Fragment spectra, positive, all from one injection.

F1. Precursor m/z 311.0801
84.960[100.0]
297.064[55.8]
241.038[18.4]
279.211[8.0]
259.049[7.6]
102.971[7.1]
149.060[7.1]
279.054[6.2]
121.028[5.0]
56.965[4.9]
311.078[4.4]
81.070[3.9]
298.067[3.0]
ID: Probably not a sample metabolite as such: calcium adduct ion, CaC13H19O6+. (p = 0.69) The spectrum may be mixed. Retention 6.9 min. Collision energy 40.

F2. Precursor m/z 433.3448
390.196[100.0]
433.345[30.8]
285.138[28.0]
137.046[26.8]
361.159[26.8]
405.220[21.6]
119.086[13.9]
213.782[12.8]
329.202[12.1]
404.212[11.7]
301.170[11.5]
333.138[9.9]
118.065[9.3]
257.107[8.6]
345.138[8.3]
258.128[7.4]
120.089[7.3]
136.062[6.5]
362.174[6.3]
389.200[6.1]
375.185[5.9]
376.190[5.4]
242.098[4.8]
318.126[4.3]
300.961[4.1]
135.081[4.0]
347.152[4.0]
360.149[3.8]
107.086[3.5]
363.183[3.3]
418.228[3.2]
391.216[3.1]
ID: Tentative composition C29H46NaO+. This ion alone may not settle the call. Some main peaks are unassigned, so the spectrum may be mixed. The spectrum may be mixed. Retention 6.9 min. Collision energy 40.

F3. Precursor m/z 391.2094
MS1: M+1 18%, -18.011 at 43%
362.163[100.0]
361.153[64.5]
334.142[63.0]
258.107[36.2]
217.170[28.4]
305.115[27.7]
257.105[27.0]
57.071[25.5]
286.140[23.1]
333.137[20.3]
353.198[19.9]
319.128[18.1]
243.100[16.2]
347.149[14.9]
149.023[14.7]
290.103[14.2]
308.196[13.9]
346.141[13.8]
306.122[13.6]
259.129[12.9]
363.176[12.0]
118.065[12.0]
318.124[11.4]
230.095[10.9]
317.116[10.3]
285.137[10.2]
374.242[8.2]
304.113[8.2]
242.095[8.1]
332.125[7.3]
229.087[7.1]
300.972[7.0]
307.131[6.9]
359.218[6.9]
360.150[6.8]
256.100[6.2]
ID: Small ions: 57.071 C4H9+. Retention 6.8 min. Collision energy 40.

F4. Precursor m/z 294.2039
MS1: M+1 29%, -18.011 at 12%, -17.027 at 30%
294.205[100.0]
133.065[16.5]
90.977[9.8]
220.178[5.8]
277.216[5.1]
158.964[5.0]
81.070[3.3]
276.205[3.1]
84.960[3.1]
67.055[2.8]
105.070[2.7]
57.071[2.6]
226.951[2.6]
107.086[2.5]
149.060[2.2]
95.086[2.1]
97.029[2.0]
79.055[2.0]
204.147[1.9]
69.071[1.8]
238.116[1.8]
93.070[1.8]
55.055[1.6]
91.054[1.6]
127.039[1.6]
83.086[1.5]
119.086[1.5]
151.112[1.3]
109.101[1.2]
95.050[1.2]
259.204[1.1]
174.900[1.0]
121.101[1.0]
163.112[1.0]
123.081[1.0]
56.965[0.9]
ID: Tentative composition C15H29NNaO3+. This ion alone may not settle the call. Retention 6.8 min. Collision energy 40.

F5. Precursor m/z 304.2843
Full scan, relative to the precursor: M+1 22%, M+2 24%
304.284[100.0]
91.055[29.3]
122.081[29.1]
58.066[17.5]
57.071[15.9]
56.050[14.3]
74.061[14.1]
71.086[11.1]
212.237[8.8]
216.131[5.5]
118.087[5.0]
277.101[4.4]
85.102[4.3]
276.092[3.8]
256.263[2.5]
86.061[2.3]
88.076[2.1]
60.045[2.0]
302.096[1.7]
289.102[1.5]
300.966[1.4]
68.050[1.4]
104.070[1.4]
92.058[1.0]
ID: Tentatively N,N-bis(2-hydroxyethyl)tridecan-1-amine oxide, CCCCCCCCCCCCC[N+]([O-])(CCO)CCO or a related isomer (C17H37NO3, [M+H]+). (p = 0.52). Retention 6.9 min. Collision energy 40.
Fragment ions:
304.284 C17H38NO3+ (precursor)
212.237 C14H30N+
122.081 C4H12NO3+
118.087 C5H12NO2+
104.070 C4H10NO2+
91.055 C7H7+
88.076 C4H10NO+
86.061 C4H8NO+
85.102 C6H13+
74.061 C3H8NO+
71.086 C5H11+
68.050 C4H6N+
60.045 C2H6NO+
58.066 C3H8N+
57.071 C4H9+
56.050 C3H6N+
Candidates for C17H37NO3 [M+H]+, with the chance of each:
N,N-bis(2-hydroxyethyl)tridecan-1-amine oxide, CCCCCCCCCCCCC[N+]([O-])(CCO)CCO: 52%
not listed: 48%

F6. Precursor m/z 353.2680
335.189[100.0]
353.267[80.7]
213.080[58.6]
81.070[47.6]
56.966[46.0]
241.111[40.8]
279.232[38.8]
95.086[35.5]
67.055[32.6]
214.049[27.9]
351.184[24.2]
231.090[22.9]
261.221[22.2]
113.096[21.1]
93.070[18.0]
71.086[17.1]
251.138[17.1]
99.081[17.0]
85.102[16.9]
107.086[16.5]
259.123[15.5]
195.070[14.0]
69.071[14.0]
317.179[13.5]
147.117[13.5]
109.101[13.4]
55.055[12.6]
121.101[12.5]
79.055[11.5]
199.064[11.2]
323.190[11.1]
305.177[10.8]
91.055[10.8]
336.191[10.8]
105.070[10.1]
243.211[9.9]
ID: Tentative composition C21H37O4+. This ion alone may not settle the call. The spectrum may be mixed. Retention 6.9 min. Collision energy 40.

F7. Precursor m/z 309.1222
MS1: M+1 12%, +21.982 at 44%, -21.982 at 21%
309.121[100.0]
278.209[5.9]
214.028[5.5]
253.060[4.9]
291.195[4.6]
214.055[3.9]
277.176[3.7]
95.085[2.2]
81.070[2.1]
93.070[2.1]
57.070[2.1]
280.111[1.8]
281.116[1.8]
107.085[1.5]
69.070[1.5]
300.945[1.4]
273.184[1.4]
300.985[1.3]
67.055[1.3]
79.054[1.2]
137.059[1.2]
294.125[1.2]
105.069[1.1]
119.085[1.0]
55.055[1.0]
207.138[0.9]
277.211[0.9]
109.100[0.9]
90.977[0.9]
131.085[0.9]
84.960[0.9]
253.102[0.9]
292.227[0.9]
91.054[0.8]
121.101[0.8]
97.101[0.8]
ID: Neutral losses: C4H8 to 253.060. Small ions: 119.085 C9H11+, 107.085 C8H11+, 97.101 C7H13+, 95.085 C7H11+, 93.070 C7H9+, 91.054 C7H7+, 81.070 C6H9+, 79.054 C6H7+, 69.070 C5H9+, 67.055 C5H7+, 57.070 C4H9+, 55.055 C4H7+. Retention 6.8 min. Collision energy 40.

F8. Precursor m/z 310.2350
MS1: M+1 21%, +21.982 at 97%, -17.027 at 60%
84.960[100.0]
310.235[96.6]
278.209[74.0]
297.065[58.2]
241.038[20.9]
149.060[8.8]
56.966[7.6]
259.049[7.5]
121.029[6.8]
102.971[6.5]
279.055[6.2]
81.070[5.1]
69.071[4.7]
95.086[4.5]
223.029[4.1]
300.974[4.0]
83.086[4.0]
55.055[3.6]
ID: Neutral losses: CH4O to 278.209. Small ions: 81.070 C6H9+. Retention 6.9 min. Collision energy 40.

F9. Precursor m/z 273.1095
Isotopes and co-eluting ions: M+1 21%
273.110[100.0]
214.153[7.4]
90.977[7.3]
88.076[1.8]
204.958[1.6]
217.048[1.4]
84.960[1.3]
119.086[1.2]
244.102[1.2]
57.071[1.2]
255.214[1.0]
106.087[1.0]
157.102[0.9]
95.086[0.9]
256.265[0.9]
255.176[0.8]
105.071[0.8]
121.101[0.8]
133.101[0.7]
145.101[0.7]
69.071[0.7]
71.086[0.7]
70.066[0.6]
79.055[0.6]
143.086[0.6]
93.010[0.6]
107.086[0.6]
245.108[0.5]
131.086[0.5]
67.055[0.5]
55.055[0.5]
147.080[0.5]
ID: Neutral losses: C4H8 to 217.048. Small ions: 145.101 C11H13+, 143.086 C11H11+, 133.101 C10H13+, 131.086 C10H11+, 121.101 C9H13+, 119.086 C9H11+, 107.086 C8H11+, 106.087 C4H12NO2+, 105.071 C8H9+, 95.086 C7H11+, 88.076 C4H10NO+, 79.055 C6H7+, 71.086 C5H11+, 70.066 C4H8N+, 69.071 C5H9+, 67.055 C5H7+, 57.071 C4H9+, 55.055 C4H7+. Retention 6.8 min. Collision energy 40.

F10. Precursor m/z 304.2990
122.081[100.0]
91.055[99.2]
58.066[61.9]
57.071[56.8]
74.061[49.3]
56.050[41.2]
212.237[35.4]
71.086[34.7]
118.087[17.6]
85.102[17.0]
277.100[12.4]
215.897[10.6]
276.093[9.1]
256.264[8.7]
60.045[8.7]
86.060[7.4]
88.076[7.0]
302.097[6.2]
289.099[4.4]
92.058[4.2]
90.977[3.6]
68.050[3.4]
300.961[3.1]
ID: The ion is C21H38N+. (p = 0.99) The spectrum may be mixed. Retention 6.9 min. Collision energy 40.
Fragment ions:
212.237 C14H30N+
91.055 C7H7+
85.102 C6H13+
71.086 C5H11+
58.066 C3H8N+
57.071 C4H9+
56.050 C3H6N+

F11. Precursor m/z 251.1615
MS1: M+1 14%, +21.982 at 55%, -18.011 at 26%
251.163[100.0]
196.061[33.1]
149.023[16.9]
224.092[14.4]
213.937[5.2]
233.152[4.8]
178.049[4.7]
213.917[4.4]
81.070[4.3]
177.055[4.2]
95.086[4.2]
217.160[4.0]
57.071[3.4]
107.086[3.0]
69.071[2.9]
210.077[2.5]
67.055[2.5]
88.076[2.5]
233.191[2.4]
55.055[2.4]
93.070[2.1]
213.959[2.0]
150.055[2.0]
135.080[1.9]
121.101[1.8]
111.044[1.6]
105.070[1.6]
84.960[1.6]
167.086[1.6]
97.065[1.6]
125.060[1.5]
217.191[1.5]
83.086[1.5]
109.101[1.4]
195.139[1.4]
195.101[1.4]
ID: Neutral losses: H2O to 233.152. Small ions: 95.086 C7H11+, 88.076 C4H10NO+, 81.070 C6H9+, 69.071 C5H9+, 67.055 C5H7+, 57.071 C4H9+, 55.055 C4H7+. Retention 6.8 min. Collision energy 40.

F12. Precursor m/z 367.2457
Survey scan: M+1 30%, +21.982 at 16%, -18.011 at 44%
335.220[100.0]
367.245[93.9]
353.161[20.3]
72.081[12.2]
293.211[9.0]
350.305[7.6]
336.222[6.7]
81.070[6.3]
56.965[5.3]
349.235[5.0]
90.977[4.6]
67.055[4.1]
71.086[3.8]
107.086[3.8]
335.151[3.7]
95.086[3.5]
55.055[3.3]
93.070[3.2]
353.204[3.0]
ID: Neutral losses: CH4O to 335.220. Small ions: 81.070 C6H9+, 72.081 C4H10N+. Retention 6.8 min. Collision energy 40.

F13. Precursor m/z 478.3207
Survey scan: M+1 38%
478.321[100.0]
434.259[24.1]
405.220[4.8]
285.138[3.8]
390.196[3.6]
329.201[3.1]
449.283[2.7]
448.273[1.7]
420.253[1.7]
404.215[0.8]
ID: Tentatively CCN=C1C=CC(=C(c2ccc(N(CC)CC)cc2)c2ccc(N(CC)CC)cc2)c2ccccc21 (C33H39N3, [M+H]+). (p = 0.55). Retention 6.8 min. Collision energy 40.
Fragment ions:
478.321 C33H40N3+ (precursor)
449.283 C31H35N3+•
434.259 C30H32N3+
329.201 C23H25N2+
285.138 C20H17N2+
Candidates, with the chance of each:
CCN=C1C=CC(=C(c2ccc(N(CC)CC)cc2)c2ccc(N(CC)CC)cc2)c2ccccc21 as [M+H]+: 55%
cascade blue, CCNc1cc(C(=C2C=CC(=[N+](CC)CC)C=C2)c2ccc(N(CC)CC)cc2)cc2ccccc12 as [M]+: 5%
CCN=C1C=C(c2ccc(N(CC)CC)cc2)C(=Cc2ccc(N(CC)CC)cc2)c2ccccc21 as [M+H]+: 5%
not listed: 35%

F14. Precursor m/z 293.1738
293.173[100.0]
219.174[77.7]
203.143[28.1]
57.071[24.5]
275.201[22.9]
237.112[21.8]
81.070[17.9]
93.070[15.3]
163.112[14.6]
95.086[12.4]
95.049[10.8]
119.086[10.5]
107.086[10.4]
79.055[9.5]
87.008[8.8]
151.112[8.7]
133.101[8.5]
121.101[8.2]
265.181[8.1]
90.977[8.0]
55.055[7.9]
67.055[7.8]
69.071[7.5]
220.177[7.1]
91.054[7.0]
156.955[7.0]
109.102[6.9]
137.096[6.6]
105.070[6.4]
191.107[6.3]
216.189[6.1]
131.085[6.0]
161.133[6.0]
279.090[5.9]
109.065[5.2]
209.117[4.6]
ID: Neutral losses: C2H2O3 to 219.174. Small ions: 161.133 C12H17+, 133.101 C10H13+, 131.085 C10H11+, 121.101 C9H13+, 119.086 C9H11+, 109.102 C8H13+, 107.086 C8H11+, 105.070 C8H9+, 95.086 C7H11+, 95.049 C6H7O+, 93.070 C7H9+, 91.054 C7H7+, 87.008 C3H3O3+, 81.070 C6H9+, 79.055 C6H7+, 69.071 C5H9+, 67.055 C5H7+, 57.071 C4H9+, 55.055 C4H7+. Tentative formulas, best first: C17H25O4+, score 0.41. The spectrum may be mixed. Retention 6.8 min. Collision energy 40.

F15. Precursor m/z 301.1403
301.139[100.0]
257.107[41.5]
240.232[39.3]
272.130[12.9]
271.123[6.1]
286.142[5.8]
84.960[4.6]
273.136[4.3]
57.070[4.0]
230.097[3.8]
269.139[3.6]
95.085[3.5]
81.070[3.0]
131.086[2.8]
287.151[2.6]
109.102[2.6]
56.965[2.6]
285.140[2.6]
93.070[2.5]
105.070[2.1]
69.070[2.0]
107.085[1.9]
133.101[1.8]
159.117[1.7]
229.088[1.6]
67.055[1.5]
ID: Small ions: 131.086 C10H11+, 109.102 C8H13+, 95.085 C7H11+, 93.070 C7H9+, 81.070 C6H9+, 57.070 C4H9+. The spectrum may be mixed. Retention 6.8 min. Collision energy 40.

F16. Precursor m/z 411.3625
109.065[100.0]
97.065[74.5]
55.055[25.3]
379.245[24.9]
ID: C29H47O+; most likely C29H46O as [M+H]+. No structure assigned. (p = 0.77) The spectrum may be mixed. Retention 6.8 min. Collision energy 40.
Fragment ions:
109.065 C7H9O+
97.065 C6H9O+
55.055 C4H7+
Candidates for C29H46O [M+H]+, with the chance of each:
Stigmasta-4,22-dien-3-one, CCC(C=CC(C)C1CCC2C3CCC4=CC(=O)CCC4(C)C3CCC12C)C(C)C: 37%
not listed: 63%

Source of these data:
Species: Triticum aestivum
Acquired on: Thermo Q Exactive HF-X Orbitrap
Strain: Zhoumai 22
Material: grain
Method: positive polarity, C18
Extract: 80% methanol
Run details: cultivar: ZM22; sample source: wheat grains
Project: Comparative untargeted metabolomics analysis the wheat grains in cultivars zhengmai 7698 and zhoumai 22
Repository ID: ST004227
